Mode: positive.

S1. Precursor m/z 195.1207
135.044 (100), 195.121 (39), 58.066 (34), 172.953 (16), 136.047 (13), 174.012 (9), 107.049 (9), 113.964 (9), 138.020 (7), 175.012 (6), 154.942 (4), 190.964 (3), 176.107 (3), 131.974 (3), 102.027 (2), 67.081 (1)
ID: C11H16NO2+; most likely C11H16NO2 as [M]+. No structure assigned. What was isolated is the M+1 isotope of that ion. Elutes at 65 s.

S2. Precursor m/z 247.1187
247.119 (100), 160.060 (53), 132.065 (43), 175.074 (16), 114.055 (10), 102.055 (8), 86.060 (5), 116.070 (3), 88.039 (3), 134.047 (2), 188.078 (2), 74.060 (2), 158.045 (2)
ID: Small ions: 116.070 C5H10NO2+, 114.055 C5H8NO2+, 102.055 C4H8NO2+, 88.039 C3H6NO2+, 86.060 C4H8NO+. Elutes at 87 s.

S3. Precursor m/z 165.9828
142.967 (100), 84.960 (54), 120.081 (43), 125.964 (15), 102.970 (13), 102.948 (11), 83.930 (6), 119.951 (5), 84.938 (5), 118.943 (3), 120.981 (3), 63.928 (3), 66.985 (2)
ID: Reads as inorganic or metal-containing ion. Elutes at 89 s.

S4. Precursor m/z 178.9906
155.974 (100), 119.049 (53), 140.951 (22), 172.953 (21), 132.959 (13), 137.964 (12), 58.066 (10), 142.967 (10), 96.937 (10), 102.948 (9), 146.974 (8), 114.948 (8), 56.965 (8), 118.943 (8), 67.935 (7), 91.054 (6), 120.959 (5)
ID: Reads as inorganic or metal-containing ion. Elutes at 128 s.

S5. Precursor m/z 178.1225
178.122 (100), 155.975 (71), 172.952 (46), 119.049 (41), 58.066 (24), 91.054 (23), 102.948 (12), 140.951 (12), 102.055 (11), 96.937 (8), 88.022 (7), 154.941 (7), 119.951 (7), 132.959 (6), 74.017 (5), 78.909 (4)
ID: Composition C11H16NO+; not identified further. Elutes at 140 s.

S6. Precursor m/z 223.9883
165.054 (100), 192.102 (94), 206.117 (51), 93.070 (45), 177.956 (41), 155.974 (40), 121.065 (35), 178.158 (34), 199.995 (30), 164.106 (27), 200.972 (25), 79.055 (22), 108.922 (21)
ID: Unknown. Elutes at 147 s.

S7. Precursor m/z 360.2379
146.117 (100, C7H16NO2+), 360.238 (84, C18H34NO6+ (precursor)), 123.117 (27, C9H15+), 102.091 (27, C5H12NO+), 106.086 (9, C4H12NO2+), 260.148 (7, C12H22NO5+), 254.981 (6), 77.017 (5)
ID: Composition C18H34NO6+; not identified further. A better scan would help confirm this. Elutes at 147 s.

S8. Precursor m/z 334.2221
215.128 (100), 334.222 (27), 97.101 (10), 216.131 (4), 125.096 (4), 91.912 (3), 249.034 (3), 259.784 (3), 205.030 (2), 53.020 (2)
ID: Ranked ion formulas (unconfirmed): C16H32NO6+ (score 0.54, explains 61%). Assuming C16H32NO6+: main product ions: 215.128 C11H19O4+, 97.101 C7H13+. Elutes at 161 s.

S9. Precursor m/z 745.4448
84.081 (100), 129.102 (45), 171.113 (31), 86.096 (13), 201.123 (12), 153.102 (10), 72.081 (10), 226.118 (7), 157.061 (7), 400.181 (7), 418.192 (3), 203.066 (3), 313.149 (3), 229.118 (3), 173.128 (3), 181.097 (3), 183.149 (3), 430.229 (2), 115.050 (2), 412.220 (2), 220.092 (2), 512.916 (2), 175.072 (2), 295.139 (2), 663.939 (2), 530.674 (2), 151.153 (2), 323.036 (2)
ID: Small ions: 171.113 C8H15N2O2+, 157.061 C6H9N2O3+, 153.102 C8H13N2O+, 129.102 C6H13N2O+, 86.096 C5H12N+, 84.081 C5H10N+, 72.081 C4H10N+. Commonly read as 84.081 (lysine or pipecolate immonium), though other structures fit. Elutes at 168 s.

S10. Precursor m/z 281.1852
281.185 (100, C15H25N2O3+ (precursor)), 69.045 (97, C3H5N2+), 155.834 (5), 162.127 (4, C11H16N+), 141.109 (4)
ID: Ion formula probably C15H25N2O3+. Elutes at 170 s.

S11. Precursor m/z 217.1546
217.155 (100, C10H21N2O3+ (precursor)), 85.040 (82, C3H5N2O+), 142.123 (79, C8H16NO+), 60.045 (48, C2H6NO+), 71.086 (34, C5H11+), 87.055 (33, C3H7N2O+), 114.128 (32, C7H16N+), 99.080 (24, C6H11O+), 157.123 (20, C9H17O2+), 74.060 (11, C3H8NO+), 97.101 (8, C7H13+), 124.112 (7, C8H14N+), 55.055 (7, C4H7+), 107.085 (7, C8H11+), 135.848 (6), 81.034 (6, C5H5O+), 83.049 (6, C5H7O+), 135.880 (5), 185.130 (5), 162.093 (5)
ID: C10H21N2O3+; most likely C10H20N2O3 as [M+H]+. No structure assigned. Elutes at 181 s.

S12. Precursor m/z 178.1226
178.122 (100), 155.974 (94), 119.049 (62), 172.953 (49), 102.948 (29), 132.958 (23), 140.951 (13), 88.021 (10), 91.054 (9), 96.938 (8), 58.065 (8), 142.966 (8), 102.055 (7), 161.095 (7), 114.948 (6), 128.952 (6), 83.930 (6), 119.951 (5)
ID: Composition C11H16NO+; not identified further. A better scan would help confirm this. Elutes at 197 s.

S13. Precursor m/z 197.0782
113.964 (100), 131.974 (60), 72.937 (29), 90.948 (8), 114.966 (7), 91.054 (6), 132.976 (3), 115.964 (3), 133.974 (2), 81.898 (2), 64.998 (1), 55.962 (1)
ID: Reads as inorganic or metal-containing ion. Elutes at 208 s.

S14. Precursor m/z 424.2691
424.268 (100, C23H38NO6+ (precursor)), 260.201 (52, C17H26NO+), 278.211 (10, C17H28NO2+), 197.020 (7), 92.050 (6, C6H6N+), 59.911 (5), 59.061 (5)
ID: Ion formula probably C23H38NO6+. Elutes at 212 s.

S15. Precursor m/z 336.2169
336.217 (100, C19H30NO4+ (precursor)), 276.196 (13, C17H26NO2+), 304.190 (13, C18H26NO3+), 50.937 (5)
ID: Ion formula probably C19H30NO4+. Elutes at 231 s.

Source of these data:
Species: Rattus norvegicus
MS platform: Q Exactive
Preparation in this study: Plasma extracted with methanol-water (4:1); reverse-phase C18 LC-MS/MS, positive electrospray, Q Exactive.
This injection: strain: Sprague-Dawley; method: C18 reverse phase, positive mode, Q Exactive; time: day 60; extract: methanol-water (4:1); light cycle: circadian disruption; treatment: prebiotic diet; latitude and longitude as deposited: 40.10 N, 102.50 W; material: blood plasma
Title: ONR Primary - Rat - plasma
Accession: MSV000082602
